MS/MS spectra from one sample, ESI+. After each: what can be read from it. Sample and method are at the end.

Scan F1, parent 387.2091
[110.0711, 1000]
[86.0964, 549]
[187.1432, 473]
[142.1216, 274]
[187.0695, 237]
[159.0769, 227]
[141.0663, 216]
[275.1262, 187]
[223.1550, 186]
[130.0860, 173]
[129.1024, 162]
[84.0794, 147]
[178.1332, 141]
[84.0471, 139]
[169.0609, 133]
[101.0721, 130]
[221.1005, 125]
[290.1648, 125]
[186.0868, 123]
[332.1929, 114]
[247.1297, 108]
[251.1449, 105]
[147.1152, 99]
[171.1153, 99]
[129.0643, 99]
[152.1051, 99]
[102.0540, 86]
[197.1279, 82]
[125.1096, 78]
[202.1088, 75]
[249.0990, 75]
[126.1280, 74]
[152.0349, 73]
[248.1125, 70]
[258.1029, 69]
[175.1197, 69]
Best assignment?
Small ions: 169.0609 C7H9N2O3+, 130.0860 C6H12NO2+, 129.1024 C6H13N2O+, 126.1280 C8H16N+, 110.0711 C5H8N3+, 86.0964 C5H12N+. No formula scored well. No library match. RT = 3.3 min

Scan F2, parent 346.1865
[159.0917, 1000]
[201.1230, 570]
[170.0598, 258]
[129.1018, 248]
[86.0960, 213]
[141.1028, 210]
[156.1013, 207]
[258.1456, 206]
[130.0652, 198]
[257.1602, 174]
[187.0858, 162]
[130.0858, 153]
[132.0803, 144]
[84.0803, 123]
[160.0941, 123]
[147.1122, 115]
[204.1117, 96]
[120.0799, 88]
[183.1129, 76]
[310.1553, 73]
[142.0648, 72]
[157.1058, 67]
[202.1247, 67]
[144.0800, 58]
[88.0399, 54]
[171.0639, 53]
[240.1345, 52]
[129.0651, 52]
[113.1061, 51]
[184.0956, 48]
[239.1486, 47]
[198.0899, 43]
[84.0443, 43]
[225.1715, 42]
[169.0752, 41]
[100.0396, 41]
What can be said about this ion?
Small ions: 159.0917 C10H11N2+, 147.1122 C6H15N2O2+, 144.0800 C10H10N+, 142.0648 C10H8N+, 141.1028 C7H13N2O+, 132.0803 C9H10N+, 130.0652 C9H8N+, 129.0651 C5H9N2O2+, 88.0399 C3H6NO2+, 86.0960 C5H12N+, 84.0803 C5H10N+. No formula scored well. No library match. RT = 3.4 min

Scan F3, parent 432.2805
[133.0855, 1000] [C6H13O3+ from *CCOCCOCCO]
[89.0595, 784] [C4H9O2+ from *CCOCCO]
[177.1114, 294] [C8H17O4+ from *CCOCCOCCOCCO]
[239.1138, 134]
[415.2499, 131]
[136.0767, 124]
[352.1999, 98]
[304.1771, 80]
[423.2430, 76]
[86.0971, 71]
[175.1176, 61]
[193.0813, 61]
[110.0717, 55]
[226.1560, 53]
[288.1527, 53]
[239.1483, 51] [C10H23O6+ from *OCCOCCOCCOCCOCCO]
[103.0405, 45]
[106.0493, 43]
[221.1402, 42]
[195.0856, 40]
[350.1784, 37]
[175.0953, 37]
[203.0566, 34]
[334.1927, 34]
[215.1409, 34]
[166.0591, 33]
[87.0439, 33]
[155.0808, 31]
[211.1148, 31]
[167.0913, 30]
[417.2484, 30]
What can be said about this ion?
[M+NH4]+ of C18H38O10, probably Nonaethylene glycol, OCCOCCOCCOCCOCCOCCOCCOCCOCCO. Likely class: Organooxygen compounds. Confidence 0.83. RT = 3.6 min.
Ranked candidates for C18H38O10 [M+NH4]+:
- Nonaethylene glycol, OCCOCCOCCOCCOCCOCCOCCOCCOCCO (83%)
- something else (17%)

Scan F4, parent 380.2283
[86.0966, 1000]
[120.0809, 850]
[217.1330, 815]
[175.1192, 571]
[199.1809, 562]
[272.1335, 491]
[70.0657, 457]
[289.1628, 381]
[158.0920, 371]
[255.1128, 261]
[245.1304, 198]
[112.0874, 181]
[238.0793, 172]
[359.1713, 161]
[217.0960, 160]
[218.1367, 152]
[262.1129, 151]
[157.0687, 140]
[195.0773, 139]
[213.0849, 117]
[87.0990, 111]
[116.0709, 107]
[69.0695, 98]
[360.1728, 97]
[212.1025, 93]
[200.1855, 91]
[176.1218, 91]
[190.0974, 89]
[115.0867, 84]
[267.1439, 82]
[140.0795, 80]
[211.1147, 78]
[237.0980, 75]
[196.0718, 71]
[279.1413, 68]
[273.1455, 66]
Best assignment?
Small ions: 158.0920 C6H12N3O2+, 120.0809 C8H10N+, 116.0709 C5H10NO2+, 115.0867 C5H11N2O+, 86.0966 C5H12N+, 70.0657 C4H8N+, 69.0695 C5H9+. No formula scored well. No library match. RT = 3.6 min

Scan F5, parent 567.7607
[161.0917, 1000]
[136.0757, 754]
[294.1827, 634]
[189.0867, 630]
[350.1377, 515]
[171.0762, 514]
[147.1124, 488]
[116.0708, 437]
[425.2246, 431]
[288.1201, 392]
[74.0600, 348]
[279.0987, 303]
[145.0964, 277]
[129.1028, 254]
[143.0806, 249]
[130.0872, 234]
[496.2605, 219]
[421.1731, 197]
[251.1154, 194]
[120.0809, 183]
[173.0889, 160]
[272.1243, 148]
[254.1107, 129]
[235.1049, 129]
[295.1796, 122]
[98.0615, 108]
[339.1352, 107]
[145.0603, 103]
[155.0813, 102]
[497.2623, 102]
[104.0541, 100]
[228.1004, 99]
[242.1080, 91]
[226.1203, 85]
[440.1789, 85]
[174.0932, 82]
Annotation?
Small ions: 171.0762 C7H11N2O3+, 161.0917 C6H13N2O3+, 155.0813 C7H11N2O2+, 147.1124 C6H15N2O2+, 145.0964 C6H13N2O2+, 145.0603 C5H9N2O3+, 136.0757 C8H10NO+, 129.1028 C6H13N2O+, 120.0809 C8H10N+, 116.0708 C5H10NO2+, 74.0600 C3H8NO+. No formula scored well. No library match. RT = 3.7 min

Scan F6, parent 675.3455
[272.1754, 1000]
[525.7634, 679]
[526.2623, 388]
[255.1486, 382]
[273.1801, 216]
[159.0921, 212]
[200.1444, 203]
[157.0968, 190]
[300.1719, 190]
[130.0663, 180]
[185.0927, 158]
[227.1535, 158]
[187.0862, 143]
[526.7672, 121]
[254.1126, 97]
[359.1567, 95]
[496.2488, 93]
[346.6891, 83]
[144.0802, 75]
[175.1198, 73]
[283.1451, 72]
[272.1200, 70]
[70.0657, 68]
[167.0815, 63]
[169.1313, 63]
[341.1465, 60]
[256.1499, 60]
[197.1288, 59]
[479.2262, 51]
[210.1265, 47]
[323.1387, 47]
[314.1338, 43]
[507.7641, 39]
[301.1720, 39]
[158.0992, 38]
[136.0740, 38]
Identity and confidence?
Small ions: 167.0815 C8H11N2O2+, 159.0921 C10H11N2+, 157.0968 C7H13N2O2+, 144.0802 C10H10N+, 70.0657 C4H8N+. No formula scored well. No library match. RT = 3.9 min

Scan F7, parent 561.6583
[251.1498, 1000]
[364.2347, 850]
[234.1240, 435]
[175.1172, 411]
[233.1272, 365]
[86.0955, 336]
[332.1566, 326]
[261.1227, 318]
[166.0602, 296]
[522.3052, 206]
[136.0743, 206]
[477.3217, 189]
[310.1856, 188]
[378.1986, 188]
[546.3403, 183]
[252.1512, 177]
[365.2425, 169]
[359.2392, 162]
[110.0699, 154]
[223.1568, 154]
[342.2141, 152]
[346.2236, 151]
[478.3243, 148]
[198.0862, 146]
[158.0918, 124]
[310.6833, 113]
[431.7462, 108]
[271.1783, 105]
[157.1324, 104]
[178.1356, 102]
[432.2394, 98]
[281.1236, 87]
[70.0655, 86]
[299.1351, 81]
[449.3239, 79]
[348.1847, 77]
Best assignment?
Small ions: 166.0602 C7H8N3O2+, 158.0918 C6H12N3O2+, 70.0655 C4H8N+. No formula scored well. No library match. RT = 4.2 min

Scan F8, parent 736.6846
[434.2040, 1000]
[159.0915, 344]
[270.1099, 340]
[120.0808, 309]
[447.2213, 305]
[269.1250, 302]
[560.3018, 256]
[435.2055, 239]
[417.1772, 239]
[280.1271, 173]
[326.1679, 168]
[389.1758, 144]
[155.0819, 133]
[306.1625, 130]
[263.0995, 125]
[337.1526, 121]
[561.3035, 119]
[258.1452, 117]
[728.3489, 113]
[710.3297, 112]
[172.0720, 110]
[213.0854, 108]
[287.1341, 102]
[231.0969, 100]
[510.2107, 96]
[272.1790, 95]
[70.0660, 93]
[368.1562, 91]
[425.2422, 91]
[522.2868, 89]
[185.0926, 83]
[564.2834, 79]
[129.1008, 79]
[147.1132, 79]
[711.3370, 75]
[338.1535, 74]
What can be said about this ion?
Small ions: 159.0915 C10H11N2+, 120.0808 C8H10N+. No formula scored well. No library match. RT = 4.3 min

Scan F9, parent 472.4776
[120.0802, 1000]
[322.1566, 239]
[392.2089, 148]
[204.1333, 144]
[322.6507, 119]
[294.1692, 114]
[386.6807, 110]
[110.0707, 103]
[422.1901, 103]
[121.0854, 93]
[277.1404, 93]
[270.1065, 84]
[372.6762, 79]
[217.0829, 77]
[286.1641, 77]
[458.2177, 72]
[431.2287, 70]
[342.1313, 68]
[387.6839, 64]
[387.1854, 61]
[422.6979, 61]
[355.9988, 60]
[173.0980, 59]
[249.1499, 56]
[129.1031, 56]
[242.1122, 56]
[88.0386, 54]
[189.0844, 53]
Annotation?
Small ions: 120.0802 C8H10N+, 110.0707 C5H8N3+, 88.0386 C3H6NO2+. No formula scored well. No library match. RT = 4.4 min

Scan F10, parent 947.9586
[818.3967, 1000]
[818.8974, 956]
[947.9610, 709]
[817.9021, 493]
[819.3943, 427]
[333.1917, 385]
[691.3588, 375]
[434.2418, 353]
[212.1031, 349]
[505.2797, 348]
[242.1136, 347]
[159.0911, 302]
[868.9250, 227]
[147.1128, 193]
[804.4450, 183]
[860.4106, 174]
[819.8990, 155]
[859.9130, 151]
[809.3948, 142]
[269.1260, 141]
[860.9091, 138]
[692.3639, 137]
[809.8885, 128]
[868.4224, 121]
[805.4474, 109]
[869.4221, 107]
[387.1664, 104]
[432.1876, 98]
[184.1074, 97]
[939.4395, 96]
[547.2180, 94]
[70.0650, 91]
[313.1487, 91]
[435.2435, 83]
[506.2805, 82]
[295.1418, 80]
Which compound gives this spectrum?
Small ions: 159.0911 C10H11N2+, 147.1128 C6H15N2O2+, 70.0650 C4H8N+. No formula scored well. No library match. RT = 4.4 min

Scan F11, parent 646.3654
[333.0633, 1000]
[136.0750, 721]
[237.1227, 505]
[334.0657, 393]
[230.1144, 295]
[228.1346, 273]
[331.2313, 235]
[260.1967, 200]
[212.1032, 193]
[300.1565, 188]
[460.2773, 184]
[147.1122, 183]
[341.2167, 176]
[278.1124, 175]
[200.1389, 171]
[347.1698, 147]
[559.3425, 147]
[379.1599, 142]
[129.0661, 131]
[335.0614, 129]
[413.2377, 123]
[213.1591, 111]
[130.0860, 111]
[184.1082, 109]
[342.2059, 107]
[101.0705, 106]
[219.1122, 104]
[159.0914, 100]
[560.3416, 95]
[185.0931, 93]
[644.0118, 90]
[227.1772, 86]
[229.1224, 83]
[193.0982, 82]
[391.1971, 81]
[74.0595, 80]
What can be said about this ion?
Small ions: 159.0914 C10H11N2+, 147.1122 C6H15N2O2+, 130.0860 C6H12NO2+, 129.0661 C5H9N2O2+, 101.0705 C4H9N2O+, 74.0595 C3H8NO+. No formula scored well. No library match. RT = 4.4 min

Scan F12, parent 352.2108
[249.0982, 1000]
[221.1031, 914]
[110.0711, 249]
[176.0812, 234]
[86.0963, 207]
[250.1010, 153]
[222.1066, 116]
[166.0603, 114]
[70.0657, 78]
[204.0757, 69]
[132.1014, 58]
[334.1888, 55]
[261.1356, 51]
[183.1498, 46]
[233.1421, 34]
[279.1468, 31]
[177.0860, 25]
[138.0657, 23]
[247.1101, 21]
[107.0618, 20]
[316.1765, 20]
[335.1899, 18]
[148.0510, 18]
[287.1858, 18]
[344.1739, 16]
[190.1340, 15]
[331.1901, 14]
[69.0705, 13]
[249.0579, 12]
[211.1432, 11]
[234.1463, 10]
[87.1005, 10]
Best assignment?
Small ions: 110.0711 C5H8N3+, 86.0963 C5H12N+, 70.0657 C4H8N+. No formula scored well. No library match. RT = 4.5 min

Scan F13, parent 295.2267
[186.2217, 1000]
[107.0856, 887] [C8H11+]
[158.1886, 870]
[179.1425, 870] [C12H19O+]
[93.0697, 722] [C7H9+]
[81.0709, 588]
[109.0998, 562]
[119.0850, 538] [C9H11+]
[95.0834, 479]
[161.1324, 434] [C12H17+]
[153.1271, 421] [C10H17O+]
[91.0555, 362]
[83.0495, 358] [C5H7O+]
[95.0504, 356]
[131.0862, 354] [C10H11+]
[135.1182, 341]
[151.1116, 323] [C10H15O+]
[133.1005, 314] [C10H13+]
[163.1118, 293] [C11H15O+]
[277.2185, 252]
[97.0618, 223]
[147.1154, 221]
[221.1536, 191] [C14H21O2+ loss of C4H10O]
[98.9758, 167]
[139.1100, 167]
What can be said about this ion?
Composition C18H31O3+; not identified further. Confidence 1.00. RT = 7.2 min

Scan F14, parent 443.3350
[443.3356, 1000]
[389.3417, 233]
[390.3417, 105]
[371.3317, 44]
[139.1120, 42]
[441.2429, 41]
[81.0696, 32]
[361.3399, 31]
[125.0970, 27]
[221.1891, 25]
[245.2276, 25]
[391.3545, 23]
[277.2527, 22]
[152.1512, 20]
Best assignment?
Small ions: 139.1120 C9H15O+, 81.0696 C6H9+. No formula scored well. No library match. RT = 8.2 min

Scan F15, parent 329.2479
[131.0865, 1000]
[133.1015, 821] [C10H13+]
[329.2490, 746] [precursor]
[119.0849, 687] [C9H11+]
[145.1006, 687] [C11H13+]
[121.1001, 619] [C9H13+]
[147.1169, 600] [C11H15+]
[91.0546, 598] [C7H7+]
[107.0849, 561] [C8H11+]
[93.0692, 519] [C7H9+]
[173.1334, 512]
[117.0695, 488] [C9H9+]
[135.1174, 435] [C10H15+]
[159.1163, 421] [C12H15+]
[105.0698, 417] [C8H9+]
[185.1323, 395] [C14H17+]
[95.0856, 368] [C7H11+]
[157.1002, 362] [C12H13+]
[81.0710, 361]
[163.1477, 360] [C12H19+]
[175.1484, 350] [C13H19+]
[161.1316, 333] [C12H17+]
[171.1172, 309] [C13H15+]
[201.1643, 290] [C15H21+]
[149.1322, 281] [C11H17+]
[187.1472, 254] [C14H19+]
[169.1028, 250]
[269.2286, 241]
[143.0876, 230]
[209.1318, 226]
[109.1006, 214] [C8H13+]
[141.0711, 205]
[293.2227, 204]
[245.1560, 201]
[187.1131, 194]
[215.1790, 193] [C16H23+]
Which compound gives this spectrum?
Composition C22H33O2+; not identified further. Likely class: Fatty Acyls. Confidence 1.00. RT = 8.4 min

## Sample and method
Source: Homo sapiens
Mass spectrometer: maXis
Run details: extract: ethanol-water (9:1); clinical group: HIV infection; method: C18 reverse phase, positive ESI, Bruker maXis Impact HD; material: blood plasma
Data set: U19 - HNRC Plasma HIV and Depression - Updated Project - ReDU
